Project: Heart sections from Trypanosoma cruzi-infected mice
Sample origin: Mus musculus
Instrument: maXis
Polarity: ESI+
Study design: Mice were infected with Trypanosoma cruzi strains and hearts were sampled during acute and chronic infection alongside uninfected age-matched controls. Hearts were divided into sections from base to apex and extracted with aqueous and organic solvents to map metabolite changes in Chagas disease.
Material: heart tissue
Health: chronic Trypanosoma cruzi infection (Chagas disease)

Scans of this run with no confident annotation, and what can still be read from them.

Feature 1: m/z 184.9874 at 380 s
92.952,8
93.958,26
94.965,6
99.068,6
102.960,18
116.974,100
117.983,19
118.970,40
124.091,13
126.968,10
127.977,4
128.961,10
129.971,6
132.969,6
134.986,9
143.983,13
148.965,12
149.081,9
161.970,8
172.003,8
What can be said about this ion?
Reads as inorganic or metal-containing ion. Estimated probability 0.80.

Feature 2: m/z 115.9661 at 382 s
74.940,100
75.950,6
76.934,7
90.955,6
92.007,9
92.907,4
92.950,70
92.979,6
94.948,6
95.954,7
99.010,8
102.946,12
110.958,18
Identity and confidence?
Reads as inorganic or metal-containing ion. Estimated probability 0.80.

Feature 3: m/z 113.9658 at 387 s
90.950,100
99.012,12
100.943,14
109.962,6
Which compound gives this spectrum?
Reads as inorganic or metal-containing ion. This scan alone may not settle the call. Estimated probability 0.78.

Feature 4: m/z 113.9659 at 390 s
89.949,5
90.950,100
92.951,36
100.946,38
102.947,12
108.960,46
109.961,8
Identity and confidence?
Reads as inorganic or metal-containing ion. This scan alone may not settle the call. Estimated probability 0.72.

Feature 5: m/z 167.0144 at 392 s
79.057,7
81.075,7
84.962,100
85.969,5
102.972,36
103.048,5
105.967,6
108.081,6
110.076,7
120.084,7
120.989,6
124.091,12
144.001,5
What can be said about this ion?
Reads as inorganic or metal-containing ion. Estimated probability 0.80.

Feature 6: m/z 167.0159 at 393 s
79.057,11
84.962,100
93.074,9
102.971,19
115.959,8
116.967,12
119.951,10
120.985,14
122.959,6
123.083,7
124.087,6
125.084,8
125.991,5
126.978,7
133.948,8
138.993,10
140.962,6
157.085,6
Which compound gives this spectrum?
Reads as inorganic or metal-containing ion. Estimated probability 0.80.

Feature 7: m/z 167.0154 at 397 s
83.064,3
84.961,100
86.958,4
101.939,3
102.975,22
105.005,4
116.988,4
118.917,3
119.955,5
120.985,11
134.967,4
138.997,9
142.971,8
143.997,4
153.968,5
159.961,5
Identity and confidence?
Reads as inorganic or metal-containing ion. Estimated probability 0.80.

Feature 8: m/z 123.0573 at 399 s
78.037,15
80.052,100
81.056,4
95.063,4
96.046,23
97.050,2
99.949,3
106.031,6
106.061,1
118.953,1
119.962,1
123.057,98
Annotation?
Losses from the precursor: HCN to 96.046, HNCO to 80.052. Fragments with one fitting formula: 96.046 C5H6NO+.

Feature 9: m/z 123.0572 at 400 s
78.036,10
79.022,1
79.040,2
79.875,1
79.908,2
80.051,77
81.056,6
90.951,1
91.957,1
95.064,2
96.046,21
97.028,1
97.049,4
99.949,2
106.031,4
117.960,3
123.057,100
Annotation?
Losses from the precursor: HCN to 96.046, HNCO to 80.051, CH3NO to 78.036. Fragments with one fitting formula: 96.046 C5H6NO+.

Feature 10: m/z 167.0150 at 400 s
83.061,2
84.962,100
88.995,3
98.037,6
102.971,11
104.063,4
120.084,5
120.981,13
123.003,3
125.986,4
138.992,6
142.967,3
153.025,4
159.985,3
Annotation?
Reads as inorganic or metal-containing ion. Estimated probability 0.80.

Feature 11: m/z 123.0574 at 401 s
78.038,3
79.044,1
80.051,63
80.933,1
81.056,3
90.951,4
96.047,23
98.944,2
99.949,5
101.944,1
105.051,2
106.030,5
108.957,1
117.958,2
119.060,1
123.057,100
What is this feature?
Losses from the precursor: HCN to 96.047, HNCO to 80.051.

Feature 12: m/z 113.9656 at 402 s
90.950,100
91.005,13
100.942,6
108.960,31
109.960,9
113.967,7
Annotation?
Reads as inorganic or metal-containing ion. This scan alone may not settle the call. Estimated probability 0.67.

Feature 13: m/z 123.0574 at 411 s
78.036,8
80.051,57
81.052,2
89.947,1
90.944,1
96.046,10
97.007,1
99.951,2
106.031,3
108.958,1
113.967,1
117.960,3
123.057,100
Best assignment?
Losses from the precursor: HCN to 96.046, HNCO to 80.051, CH3NO to 78.036. Fragments with one fitting formula: 80.051 C5H6N+.

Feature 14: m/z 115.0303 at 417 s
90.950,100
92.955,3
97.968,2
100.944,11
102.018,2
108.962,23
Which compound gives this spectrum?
Reads as inorganic or metal-containing ion. Estimated probability 0.80.

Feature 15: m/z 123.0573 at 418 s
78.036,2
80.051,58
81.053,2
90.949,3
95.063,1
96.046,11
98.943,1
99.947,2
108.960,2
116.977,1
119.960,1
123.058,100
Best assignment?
Losses from the precursor: HCN to 96.046, HNCO to 80.051. Fragments with one fitting formula: 96.046 C5H6NO+.

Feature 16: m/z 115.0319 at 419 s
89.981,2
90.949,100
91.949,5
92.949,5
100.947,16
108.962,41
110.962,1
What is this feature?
Reads as inorganic or metal-containing ion. Estimated probability 0.80.
